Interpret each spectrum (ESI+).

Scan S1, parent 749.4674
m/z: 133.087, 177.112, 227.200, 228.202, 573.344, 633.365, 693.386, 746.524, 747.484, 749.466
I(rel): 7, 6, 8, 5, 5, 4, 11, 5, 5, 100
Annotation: Ion formula C36H70NaO14+; adduct and structure open. Another ion of the same compound would help confirm this. Eluted at 401 s.

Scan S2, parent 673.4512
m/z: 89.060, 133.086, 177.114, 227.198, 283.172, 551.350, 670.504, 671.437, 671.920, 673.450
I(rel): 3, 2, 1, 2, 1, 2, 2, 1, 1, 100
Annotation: Ion formula probably C36H65O11+. This scan alone may not settle the call. Eluted at 401 s.

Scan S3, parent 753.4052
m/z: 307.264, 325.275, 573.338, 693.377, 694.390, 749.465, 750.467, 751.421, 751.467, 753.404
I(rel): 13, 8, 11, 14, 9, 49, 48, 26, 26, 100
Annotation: Mass differences fit C6H12O6 to 573.338. Eluted at 400 s.

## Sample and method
Organism or sample type: Homo sapiens
Mass spectrometer: maXis
Study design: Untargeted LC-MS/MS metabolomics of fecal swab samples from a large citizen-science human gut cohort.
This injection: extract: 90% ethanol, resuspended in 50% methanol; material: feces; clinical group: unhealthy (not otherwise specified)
Title: AmericanGut3K dataset
Keywords: Fecal
